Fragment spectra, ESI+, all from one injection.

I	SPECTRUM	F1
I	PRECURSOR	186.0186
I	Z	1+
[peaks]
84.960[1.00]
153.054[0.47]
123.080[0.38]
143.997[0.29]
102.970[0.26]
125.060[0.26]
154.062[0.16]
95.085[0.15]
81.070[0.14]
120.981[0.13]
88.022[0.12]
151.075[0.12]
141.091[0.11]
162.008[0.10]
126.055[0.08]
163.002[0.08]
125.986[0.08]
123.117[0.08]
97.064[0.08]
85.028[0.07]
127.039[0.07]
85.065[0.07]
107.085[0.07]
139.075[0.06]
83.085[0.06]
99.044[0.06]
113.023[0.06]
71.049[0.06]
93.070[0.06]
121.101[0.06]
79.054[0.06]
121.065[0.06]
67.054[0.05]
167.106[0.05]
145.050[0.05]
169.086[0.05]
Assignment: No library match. No formula scored well. RT 132 s.

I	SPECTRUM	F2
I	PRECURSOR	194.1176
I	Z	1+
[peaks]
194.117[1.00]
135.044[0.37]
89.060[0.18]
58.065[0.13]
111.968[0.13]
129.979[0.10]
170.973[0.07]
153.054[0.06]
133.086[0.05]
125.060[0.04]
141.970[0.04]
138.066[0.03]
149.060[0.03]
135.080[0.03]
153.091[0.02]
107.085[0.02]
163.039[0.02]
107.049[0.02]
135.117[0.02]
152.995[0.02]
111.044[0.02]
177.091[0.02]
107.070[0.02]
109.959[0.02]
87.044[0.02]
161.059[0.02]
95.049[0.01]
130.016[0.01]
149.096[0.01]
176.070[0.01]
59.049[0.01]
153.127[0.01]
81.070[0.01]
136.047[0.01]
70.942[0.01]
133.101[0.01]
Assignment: Ion C11H16NO2+, likely [M+H]+ of C11H15NO2; structure open. Confidence 0.83. RT 180 s.
Structure candidates for C11H15NO2 [M+H]+, most likely first: 4-[2-(methylamino)propyl]benzoic acid, CNC(C)Cc1ccc(C(=O)O)cc1: 0.19; none of these: 0.81
Annotated peaks: 194.117 precursor; 177.091 C11H13O2+ (NH3 lost); 153.091 C9H13O2+ (C2H3N lost); 149.060 C9H9O2+ (C2H7N lost); 135.117 C10H15+ (CHNO2 lost); 135.080 C9H11O+ (C2H5NO lost); 135.044 C8H7O2+ (C3H9N lost); 125.060 C7H9O2+ (C4H7N lost); 111.044 C6H7O2+ (C5H9N lost); 107.085 C8H11+ (C3H5NO2 lost); 107.049 C7H7O+ (C4H9NO lost); 87.044 C4H7O2+; 58.065 C3H8N+

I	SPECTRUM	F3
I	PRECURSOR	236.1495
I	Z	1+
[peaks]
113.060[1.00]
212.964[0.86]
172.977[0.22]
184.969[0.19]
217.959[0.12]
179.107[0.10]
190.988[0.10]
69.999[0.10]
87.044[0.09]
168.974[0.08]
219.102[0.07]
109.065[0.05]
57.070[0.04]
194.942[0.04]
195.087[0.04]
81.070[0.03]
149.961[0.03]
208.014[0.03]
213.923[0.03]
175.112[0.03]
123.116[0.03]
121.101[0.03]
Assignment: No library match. No formula scored well. Fragments with one fitting formula: 87.044 C4H7O2+. RT 188 s.

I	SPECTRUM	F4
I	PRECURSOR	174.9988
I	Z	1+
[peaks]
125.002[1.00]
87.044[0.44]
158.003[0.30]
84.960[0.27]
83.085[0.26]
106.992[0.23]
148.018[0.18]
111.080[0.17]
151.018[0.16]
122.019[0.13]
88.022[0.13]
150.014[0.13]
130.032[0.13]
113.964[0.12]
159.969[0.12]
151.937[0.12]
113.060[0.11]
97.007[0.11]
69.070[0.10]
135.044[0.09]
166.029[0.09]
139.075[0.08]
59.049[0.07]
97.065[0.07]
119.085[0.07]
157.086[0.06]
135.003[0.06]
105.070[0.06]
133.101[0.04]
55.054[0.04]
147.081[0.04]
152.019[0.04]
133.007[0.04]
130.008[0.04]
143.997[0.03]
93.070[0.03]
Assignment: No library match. No formula scored well. RT 190 s.

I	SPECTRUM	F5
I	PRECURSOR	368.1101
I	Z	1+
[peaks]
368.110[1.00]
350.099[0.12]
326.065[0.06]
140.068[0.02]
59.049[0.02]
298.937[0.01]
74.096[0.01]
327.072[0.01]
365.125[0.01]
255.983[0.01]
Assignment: Best ion formula, uncertain: C18H19NNaO6+. This scan alone may not settle the call. Confidence 0.77. RT 217 s.
Annotated peaks: 368.110 precursor; 350.099 C18H17NNaO5+ (H2O lost); 327.072 C15H14NNaO6+•; 140.068 C5H11NNaO2+; 74.096 C4H12N+; 59.049 C3H7O+

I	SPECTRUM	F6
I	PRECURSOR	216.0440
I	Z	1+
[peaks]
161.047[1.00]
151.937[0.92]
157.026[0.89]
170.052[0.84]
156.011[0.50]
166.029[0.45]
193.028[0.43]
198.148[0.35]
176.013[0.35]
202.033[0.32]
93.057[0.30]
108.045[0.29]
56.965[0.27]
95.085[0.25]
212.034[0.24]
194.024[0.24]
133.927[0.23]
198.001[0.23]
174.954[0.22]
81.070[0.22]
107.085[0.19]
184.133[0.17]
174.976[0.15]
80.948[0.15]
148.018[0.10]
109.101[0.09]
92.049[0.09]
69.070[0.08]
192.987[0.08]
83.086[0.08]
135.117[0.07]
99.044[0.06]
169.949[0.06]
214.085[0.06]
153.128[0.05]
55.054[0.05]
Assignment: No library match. No formula scored well. Fragments with one fitting formula: 108.045 C6H6NO+, 99.044 C5H7O2+, 95.085 C7H11+, 92.049 C6H6N+, 83.086 C6H11+, 81.070 C6H9+, 69.070 C5H9+, 55.054 C4H7+. RT 231 s.

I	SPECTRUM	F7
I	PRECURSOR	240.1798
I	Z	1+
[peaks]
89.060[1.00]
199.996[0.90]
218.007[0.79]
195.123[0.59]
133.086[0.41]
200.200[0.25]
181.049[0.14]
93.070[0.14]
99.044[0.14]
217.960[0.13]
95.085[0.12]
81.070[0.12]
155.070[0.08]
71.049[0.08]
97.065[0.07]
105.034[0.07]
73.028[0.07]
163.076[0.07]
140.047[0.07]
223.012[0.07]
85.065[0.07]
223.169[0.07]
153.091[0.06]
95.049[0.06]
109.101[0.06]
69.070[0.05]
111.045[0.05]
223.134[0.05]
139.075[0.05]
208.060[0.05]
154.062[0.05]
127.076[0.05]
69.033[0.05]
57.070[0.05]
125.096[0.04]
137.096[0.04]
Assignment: Ion C10H26NO5+, likely [M+NH4]+ of C10H22O5; structure open. Some main peaks are unassigned, so the spectrum may be mixed. RT 232 s.

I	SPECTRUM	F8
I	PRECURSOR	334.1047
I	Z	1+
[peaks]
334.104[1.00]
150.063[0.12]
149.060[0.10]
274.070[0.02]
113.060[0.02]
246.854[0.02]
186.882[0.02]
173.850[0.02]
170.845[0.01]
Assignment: The ion is C18H17NNaO4+. Another ion of the same compound would help confirm this. RT 269 s.

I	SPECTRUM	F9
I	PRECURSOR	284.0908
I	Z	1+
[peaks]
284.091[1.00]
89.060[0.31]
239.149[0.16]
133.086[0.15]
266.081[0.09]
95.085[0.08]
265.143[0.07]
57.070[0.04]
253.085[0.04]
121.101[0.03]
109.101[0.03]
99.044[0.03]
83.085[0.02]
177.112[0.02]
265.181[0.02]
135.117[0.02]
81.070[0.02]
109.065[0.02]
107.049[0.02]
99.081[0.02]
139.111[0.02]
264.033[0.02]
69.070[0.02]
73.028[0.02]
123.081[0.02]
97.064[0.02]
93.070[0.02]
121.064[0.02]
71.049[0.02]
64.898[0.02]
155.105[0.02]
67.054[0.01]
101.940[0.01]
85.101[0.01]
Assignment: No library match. No formula scored well. Mass differences fit H2O to 266.081. Fragments with one fitting formula: 133.086 C6H13O3+, 123.081 C8H11O+, 121.101 C9H13+, 109.101 C8H13+, 109.065 C7H9O+, 107.049 C7H7O+, 99.081 C6H11O+, 99.044 C5H7O2+, 95.085 C7H11+, 93.070 C7H9+, 89.060 C4H9O2+, 83.085 C6H11+, 81.070 C6H9+, 73.028 C3H5O2+, 71.049 C4H7O+, 69.070 C5H9+, 57.070 C4H9+. Possible markers: 133.086 (polyethylene glycol unit), 89.060 (polyethylene glycol unit). RT 275 s.

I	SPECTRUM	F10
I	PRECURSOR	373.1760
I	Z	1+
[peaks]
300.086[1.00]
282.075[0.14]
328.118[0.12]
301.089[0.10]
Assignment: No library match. Candidate ion formulas, none certain: C20H25N2O5+ (53% of fragment height). Mass differences fit C2H7N to 328.118. RT 277 s.

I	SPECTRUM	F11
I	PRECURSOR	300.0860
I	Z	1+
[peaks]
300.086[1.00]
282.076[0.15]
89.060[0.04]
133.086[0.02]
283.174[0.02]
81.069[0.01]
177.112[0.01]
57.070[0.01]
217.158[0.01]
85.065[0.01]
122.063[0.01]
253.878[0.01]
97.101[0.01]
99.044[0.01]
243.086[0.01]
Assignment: Best ion formula, uncertain: C16H14NO5+. This scan alone may not settle the call. Confidence 0.85. RT 277 s.
Annotated peaks: 300.086 precursor; 282.076 C16H12NO4+ (H2O lost); 81.069 C6H9+

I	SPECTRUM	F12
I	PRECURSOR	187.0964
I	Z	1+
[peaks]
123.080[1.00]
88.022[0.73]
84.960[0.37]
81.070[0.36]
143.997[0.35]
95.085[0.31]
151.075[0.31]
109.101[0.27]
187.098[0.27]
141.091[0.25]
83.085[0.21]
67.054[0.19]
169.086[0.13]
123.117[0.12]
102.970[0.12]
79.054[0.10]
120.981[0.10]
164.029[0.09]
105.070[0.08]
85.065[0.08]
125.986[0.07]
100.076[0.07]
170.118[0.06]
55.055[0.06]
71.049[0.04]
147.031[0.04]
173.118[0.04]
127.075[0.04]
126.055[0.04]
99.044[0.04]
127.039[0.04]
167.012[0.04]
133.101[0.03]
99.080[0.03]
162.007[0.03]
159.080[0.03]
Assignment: Ion C9H15O4+, likely [M+H]+ of C9H14O4; structure open. Confidence 0.89. RT 280 s.
Annotated peaks: 187.098 precursor; 169.086 C9H13O3+ (H2O lost); 151.075 C9H11O2+ (2 H2O lost); 141.091 C8H13O2+ (CH2O2 lost); 123.080 C8H11O+ (CH2O2 + H2O lost); 109.101 C8H13+ (CH2O4 lost); 105.070 C8H9+ (CH6O4 lost); 95.085 C7H11+ (C2H4O4 lost); 85.065 C5H9O+; 83.085 C6H11+; 81.070 C6H9+; 79.054 C6H7+; 67.054 C5H7+; 55.055 C4H7+

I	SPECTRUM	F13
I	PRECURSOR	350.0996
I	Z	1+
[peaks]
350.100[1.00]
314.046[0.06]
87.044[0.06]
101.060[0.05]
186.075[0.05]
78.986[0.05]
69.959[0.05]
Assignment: Ion C18H17NNaO5+, likely [M+Na]+ of C18H17NO5; structure open. Another ion of the same compound would help confirm this. Confidence 0.81. RT 284 s.
Annotated peaks: 350.100 precursor; 186.075 C8H12NO4+; 101.060 C5H9O2+; 87.044 C4H7O2+

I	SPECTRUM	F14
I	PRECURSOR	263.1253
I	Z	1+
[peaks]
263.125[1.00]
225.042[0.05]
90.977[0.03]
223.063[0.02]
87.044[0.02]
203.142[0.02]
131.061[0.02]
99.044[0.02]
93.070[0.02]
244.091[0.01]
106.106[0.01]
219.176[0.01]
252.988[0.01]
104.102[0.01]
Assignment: The ion is C13H20NaO4+. Another ion of the same compound would help confirm this. RT 302 s.

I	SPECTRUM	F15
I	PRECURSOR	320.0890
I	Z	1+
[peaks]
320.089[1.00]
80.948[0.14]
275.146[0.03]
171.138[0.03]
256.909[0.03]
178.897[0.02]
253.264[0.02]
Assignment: Best ion formula, uncertain: C17H15NNaO4+. Another ion of the same compound would help confirm this. RT 314 s.

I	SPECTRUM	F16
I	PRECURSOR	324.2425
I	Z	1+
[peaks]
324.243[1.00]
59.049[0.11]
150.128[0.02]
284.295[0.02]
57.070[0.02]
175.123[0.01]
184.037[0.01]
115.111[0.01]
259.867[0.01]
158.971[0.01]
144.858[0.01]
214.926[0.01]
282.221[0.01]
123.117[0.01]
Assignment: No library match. No formula scored well. Fragments with one fitting formula: 150.128 C10H16N+, 123.117 C9H15+, 115.111 C7H15O+, 59.049 C3H7O+, 57.070 C4H9+. RT 323 s.

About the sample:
Mass spectrometer: Q Exactive
Run type: blank
Method: C18 positive ESI Q Exactive Plus
Dataset: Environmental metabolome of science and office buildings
